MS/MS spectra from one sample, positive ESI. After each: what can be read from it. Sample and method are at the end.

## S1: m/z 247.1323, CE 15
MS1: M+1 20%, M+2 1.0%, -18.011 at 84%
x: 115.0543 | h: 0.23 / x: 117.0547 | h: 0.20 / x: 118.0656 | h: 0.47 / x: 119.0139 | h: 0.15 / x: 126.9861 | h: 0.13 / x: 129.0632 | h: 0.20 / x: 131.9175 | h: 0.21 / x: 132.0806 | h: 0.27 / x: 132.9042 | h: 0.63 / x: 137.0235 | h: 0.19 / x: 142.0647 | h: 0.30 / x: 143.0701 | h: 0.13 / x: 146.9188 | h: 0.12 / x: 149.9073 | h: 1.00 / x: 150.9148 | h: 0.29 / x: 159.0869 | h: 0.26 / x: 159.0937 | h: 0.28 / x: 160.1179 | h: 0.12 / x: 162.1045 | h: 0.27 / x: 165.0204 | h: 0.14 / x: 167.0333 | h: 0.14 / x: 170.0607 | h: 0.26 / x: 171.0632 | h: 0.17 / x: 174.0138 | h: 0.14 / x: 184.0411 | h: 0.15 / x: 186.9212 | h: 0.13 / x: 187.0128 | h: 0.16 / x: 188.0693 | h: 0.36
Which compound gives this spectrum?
Composition C15H19O3+; not identified further. A better scan would help confirm this. Some main peaks are unassigned, so the spectrum may be mixed. Retention time: 3.3 min.

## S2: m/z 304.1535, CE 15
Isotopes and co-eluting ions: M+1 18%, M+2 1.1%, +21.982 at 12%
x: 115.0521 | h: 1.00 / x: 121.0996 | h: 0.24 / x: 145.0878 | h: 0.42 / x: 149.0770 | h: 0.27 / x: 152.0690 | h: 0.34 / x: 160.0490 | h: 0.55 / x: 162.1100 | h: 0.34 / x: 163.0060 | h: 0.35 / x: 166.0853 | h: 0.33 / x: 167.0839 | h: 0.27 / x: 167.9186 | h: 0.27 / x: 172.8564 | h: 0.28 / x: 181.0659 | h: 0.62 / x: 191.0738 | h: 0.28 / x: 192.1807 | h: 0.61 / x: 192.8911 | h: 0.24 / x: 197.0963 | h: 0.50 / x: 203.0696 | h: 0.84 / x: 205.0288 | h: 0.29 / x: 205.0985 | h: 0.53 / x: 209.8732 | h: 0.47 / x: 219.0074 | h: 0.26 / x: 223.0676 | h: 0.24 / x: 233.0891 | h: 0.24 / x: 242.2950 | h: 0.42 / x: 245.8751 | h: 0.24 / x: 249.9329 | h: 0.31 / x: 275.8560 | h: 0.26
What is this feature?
Tentative composition C17H22NO4+. A better scan would help confirm this. Some main peaks are unassigned, so the spectrum may be mixed. Retention time: 3.1 min.

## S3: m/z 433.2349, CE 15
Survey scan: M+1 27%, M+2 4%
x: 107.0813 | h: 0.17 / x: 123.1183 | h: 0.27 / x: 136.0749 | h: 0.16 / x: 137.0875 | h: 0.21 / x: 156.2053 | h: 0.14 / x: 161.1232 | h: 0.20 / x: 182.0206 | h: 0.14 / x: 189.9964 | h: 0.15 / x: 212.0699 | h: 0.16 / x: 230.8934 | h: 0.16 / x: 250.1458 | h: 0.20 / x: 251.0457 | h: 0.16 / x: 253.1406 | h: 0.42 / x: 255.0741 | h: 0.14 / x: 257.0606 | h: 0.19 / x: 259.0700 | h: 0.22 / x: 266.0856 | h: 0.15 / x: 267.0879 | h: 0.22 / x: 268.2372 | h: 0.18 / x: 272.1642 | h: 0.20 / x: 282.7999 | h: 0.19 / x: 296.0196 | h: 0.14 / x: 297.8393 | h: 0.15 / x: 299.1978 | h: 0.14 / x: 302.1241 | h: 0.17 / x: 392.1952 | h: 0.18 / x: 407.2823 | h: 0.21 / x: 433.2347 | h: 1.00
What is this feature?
Tentative composition C20H37N2O6S+. A better scan would help confirm this. Retention time: 3.1 min.

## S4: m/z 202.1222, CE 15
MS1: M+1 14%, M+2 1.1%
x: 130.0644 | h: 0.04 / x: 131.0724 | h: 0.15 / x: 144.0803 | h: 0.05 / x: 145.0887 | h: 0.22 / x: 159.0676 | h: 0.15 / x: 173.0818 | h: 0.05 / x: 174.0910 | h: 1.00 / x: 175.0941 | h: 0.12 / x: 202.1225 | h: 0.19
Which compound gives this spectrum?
Tentatively 6-ethoxy-2,4-dimethylquinoline, CCOc1ccc2nc(C)cc(C)c2c1 (C13H15NO, [M+H]+). Class: Quinolines and derivatives. (p = 0.67). Retention time: 3.1 min.
Candidates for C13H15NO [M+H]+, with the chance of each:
- 6-ethoxy-2,4-dimethylquinoline, CCOc1ccc2nc(C)cc(C)c2c1 67%
- none of these 33%
Peak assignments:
- 130.0644 C9H8N+
- 144.0803 C10H10N+
- 174.0910 C11H12NO+
- 202.1225 C13H16NO+ (precursor)

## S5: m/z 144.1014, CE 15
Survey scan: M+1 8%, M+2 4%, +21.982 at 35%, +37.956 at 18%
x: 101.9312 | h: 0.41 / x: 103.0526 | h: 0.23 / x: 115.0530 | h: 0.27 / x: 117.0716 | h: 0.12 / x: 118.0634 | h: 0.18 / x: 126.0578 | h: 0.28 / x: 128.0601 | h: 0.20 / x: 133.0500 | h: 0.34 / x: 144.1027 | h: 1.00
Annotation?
Composition C7H14NO2+; not identified further. A better scan would help confirm this. Some main peaks are unassigned, so the spectrum may be mixed. Retention time: 3.4 min.

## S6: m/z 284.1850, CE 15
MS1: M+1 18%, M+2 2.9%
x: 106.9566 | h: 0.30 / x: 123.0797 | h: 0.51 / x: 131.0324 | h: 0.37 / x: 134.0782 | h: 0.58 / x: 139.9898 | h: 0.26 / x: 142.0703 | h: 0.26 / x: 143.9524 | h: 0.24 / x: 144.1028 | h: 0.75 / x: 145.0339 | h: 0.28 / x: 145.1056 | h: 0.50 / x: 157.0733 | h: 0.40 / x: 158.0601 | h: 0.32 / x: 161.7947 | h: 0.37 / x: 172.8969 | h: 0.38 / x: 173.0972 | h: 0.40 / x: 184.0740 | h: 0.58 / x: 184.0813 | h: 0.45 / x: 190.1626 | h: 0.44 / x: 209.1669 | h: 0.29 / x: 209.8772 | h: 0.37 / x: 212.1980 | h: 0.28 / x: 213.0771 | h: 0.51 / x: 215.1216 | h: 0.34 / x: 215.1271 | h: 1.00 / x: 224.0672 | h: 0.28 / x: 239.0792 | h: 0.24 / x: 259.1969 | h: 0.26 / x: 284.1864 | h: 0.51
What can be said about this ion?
Tentative formulas, best first: C15H26NO4+, score 0.14. Retention time: 3.3 min.

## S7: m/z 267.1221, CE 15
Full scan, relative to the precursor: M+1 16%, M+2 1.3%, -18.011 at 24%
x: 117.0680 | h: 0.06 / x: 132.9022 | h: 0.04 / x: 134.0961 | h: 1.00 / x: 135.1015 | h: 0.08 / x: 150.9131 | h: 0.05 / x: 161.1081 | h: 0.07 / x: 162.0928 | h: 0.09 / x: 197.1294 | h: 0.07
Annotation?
Tentative composition C14H19O5+. A better scan would help confirm this. Some main peaks are unassigned, so the spectrum may be mixed. Retention time: 3.4 min.

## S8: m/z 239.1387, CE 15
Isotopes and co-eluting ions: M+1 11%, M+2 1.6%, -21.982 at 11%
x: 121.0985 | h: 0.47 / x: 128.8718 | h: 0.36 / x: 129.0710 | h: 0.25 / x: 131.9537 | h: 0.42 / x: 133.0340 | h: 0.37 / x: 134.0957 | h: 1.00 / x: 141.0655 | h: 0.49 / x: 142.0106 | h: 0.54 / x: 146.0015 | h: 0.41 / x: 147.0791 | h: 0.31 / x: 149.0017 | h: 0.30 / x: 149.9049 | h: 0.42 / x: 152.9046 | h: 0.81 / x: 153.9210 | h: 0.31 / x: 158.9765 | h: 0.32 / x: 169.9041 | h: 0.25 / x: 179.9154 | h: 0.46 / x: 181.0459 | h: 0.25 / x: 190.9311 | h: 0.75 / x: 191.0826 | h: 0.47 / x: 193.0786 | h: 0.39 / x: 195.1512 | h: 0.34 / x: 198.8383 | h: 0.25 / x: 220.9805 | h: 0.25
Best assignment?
Composition C12H19N2O3+; not identified further. A better scan would help confirm this. Some main peaks are unassigned, so the spectrum may be mixed. Retention time: 3.4 min.

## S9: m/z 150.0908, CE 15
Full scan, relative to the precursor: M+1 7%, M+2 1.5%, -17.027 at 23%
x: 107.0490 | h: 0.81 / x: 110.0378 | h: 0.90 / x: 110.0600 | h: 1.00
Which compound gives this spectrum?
Likely formula C9H11NO ([M+H]+, ion C9H12NO+). (p = 0.78). Retention time: 3.2 min.
Candidates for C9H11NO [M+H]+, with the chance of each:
- Oc1ccccc1CN1CC1 (in silico) 10%
- none of these 90%
Peak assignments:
- 107.0490 C7H7O+
- 110.0600 C6H8NO+

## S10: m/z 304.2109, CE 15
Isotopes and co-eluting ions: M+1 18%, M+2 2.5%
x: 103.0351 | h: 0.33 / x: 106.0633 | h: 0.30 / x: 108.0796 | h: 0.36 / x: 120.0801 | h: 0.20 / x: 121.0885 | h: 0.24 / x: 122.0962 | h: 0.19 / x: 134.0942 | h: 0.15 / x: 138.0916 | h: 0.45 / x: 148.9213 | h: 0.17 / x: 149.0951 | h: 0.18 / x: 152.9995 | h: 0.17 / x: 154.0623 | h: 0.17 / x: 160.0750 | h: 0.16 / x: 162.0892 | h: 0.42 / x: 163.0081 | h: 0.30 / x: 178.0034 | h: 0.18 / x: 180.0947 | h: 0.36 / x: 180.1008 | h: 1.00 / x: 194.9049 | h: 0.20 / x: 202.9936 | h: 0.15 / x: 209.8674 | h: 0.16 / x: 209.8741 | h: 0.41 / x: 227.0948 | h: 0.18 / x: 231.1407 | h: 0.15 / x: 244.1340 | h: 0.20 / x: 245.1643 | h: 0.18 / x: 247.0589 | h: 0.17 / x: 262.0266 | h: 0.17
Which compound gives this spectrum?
Tentative formulas, best first: C15H30NO5+, score 0.36. Retention time: 3.5 min.

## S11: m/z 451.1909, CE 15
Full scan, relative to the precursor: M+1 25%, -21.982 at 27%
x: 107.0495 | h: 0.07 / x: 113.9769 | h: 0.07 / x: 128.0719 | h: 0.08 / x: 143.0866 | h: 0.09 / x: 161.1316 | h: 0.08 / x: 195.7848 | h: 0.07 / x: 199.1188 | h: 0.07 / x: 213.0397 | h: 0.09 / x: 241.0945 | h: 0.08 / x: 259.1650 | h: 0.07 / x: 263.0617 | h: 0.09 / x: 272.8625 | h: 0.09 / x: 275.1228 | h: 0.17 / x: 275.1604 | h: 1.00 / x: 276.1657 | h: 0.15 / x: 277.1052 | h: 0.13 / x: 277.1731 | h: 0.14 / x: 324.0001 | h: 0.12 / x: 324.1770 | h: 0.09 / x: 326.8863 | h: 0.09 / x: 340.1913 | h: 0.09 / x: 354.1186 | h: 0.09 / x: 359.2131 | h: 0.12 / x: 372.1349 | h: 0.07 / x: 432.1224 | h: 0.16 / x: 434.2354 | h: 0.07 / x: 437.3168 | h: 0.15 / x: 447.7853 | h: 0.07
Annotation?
Losses from the precursor: C6H8O6 to 275.1604. Fragments with one fitting formula: 143.0866 C11H11+, 128.0719 C6H10NO2+. Retention time: 3.1 min.

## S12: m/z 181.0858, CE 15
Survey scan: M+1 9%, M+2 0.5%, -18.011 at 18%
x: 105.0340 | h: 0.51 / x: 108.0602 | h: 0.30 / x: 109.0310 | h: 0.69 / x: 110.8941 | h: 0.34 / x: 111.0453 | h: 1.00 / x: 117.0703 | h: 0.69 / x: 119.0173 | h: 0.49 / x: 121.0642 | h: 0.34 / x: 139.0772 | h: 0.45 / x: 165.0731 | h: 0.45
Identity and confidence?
Likely formula C10H12O3 ([M+H]+, ion C10H13O3+). Some main peaks are unassigned, so the spectrum may be mixed. Retention time: 3.5 min.

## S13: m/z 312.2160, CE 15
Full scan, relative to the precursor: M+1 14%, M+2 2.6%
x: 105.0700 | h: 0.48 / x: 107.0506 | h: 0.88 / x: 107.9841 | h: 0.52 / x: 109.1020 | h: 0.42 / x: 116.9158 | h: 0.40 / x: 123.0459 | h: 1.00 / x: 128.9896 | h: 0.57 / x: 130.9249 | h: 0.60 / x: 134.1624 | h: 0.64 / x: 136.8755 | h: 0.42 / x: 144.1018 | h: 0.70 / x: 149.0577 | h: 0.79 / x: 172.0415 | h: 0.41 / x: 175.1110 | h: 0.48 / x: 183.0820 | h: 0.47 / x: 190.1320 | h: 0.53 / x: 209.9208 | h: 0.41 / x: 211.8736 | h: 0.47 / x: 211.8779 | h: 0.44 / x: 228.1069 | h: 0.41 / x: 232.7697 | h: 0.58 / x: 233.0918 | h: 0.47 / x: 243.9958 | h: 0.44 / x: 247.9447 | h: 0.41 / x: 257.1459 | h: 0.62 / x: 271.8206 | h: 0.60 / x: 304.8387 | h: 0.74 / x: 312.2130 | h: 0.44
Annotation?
Tentative composition C17H30NO4+. Some main peaks are unassigned, so the spectrum may be mixed. Retention time: 3.1 min.

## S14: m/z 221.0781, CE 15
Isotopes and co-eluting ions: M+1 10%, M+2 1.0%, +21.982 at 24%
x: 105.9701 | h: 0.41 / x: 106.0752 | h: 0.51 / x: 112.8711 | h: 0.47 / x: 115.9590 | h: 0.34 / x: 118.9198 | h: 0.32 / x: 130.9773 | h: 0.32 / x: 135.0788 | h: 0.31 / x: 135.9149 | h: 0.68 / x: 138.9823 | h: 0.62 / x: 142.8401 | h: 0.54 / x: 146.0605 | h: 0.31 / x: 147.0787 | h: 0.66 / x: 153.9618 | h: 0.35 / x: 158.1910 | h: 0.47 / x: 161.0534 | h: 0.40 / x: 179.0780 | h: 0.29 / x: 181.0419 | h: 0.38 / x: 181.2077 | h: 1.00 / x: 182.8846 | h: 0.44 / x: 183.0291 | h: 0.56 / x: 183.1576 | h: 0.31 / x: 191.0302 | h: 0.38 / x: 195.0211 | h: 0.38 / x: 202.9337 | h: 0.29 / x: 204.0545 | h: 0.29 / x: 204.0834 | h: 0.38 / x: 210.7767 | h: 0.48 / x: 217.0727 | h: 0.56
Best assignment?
Tentative composition C10H14NaO4+. This ion alone may not settle the call. Some main peaks are unassigned, so the spectrum may be mixed. Retention time: 3.5 min.

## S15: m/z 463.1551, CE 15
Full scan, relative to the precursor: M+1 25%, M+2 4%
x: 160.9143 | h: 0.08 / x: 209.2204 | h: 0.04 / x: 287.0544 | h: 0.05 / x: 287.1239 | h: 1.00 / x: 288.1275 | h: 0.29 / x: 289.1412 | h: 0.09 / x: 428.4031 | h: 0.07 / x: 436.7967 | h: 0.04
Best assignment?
Likely formula C21H28O10 ([M+Na]+, ion C21H28NaO10+). A better scan would help confirm this. (p = 0.88). Retention time: 3.3 min.
Candidates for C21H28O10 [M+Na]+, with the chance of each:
- gamma-CEHC glucuronide, Cc1c(OC2OC(C(=O)O)C(O)C(O)C2O)cc2c(c1C)OC(C)(CCC(=O)O)CC2 36%
- none of these 64%
Peak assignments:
- 287.0544 C13H12NaO6+
- 287.1239 C15H20NaO4+

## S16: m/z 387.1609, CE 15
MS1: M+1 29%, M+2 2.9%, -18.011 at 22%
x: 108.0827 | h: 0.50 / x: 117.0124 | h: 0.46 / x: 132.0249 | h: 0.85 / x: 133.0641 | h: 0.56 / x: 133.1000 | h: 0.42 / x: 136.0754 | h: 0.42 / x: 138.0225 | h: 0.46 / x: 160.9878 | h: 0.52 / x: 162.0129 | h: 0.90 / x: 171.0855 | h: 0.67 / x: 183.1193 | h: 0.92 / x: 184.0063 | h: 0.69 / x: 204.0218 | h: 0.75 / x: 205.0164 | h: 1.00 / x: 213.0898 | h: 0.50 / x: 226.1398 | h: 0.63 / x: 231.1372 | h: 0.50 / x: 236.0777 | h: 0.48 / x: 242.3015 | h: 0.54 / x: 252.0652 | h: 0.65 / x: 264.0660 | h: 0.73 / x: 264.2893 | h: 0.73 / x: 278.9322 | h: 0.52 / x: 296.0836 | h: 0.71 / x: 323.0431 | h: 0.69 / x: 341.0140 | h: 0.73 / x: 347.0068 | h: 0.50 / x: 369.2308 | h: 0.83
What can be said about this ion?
Composition C16H28NaO9+; not identified further. A better scan would help confirm this. Some main peaks are unassigned, so the spectrum may be mixed. Retention time: 3.4 min.

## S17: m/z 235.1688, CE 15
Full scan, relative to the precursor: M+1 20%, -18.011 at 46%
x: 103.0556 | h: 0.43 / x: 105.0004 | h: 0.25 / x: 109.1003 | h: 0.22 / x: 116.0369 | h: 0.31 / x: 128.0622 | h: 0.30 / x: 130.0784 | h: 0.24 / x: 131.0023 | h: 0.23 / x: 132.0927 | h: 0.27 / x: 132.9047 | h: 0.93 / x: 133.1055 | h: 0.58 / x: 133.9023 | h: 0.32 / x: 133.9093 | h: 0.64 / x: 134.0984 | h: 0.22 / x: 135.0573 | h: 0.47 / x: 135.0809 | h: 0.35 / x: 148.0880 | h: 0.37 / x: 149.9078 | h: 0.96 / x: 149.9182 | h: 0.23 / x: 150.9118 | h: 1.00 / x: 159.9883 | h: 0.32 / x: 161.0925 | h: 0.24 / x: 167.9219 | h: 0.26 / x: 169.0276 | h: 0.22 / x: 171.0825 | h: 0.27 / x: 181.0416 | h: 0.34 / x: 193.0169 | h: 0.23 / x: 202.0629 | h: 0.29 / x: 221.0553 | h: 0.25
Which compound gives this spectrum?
Tentative composition C15H23O2+. Some main peaks are unassigned, so the spectrum may be mixed. Retention time: 3.1 min.

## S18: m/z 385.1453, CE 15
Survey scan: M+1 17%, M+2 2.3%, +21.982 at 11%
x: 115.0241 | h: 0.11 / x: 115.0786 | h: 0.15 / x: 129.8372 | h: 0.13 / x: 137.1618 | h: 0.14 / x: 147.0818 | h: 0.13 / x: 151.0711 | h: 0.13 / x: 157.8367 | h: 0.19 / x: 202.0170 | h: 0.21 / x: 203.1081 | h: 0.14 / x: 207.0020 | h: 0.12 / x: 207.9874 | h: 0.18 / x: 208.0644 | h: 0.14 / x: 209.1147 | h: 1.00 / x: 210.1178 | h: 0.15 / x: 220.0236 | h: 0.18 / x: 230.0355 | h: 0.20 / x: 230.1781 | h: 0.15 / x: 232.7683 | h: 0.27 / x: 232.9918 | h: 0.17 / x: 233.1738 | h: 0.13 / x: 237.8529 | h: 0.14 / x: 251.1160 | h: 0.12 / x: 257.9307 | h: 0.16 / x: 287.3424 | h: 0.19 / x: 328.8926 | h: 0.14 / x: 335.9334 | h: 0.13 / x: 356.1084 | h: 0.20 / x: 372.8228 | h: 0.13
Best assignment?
Composition C16H26NaO9+; not identified further. A better scan would help confirm this. Some main peaks are unassigned, so the spectrum may be mixed. Retention time: 3.4 min.

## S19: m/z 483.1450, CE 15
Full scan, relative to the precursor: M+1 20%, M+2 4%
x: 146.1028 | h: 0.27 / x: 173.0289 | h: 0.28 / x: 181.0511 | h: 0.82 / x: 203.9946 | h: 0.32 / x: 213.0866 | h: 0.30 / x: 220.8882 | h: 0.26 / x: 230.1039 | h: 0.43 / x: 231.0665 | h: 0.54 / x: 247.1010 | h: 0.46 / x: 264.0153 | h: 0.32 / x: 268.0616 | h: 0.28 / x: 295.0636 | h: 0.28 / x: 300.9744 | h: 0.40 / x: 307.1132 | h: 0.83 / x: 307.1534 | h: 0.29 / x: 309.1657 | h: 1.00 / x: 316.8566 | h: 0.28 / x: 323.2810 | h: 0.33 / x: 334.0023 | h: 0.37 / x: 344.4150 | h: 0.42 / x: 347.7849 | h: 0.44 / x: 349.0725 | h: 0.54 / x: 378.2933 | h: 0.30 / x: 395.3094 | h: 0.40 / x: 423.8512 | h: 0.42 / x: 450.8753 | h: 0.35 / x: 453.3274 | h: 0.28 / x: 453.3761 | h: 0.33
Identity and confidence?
Tentative composition C20H28NaO12+. A better scan would help confirm this. Some main peaks are unassigned, so the spectrum may be mixed. Retention time: 3.4 min.

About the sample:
Mass spectrometer: Waters SYNAPT G2-S
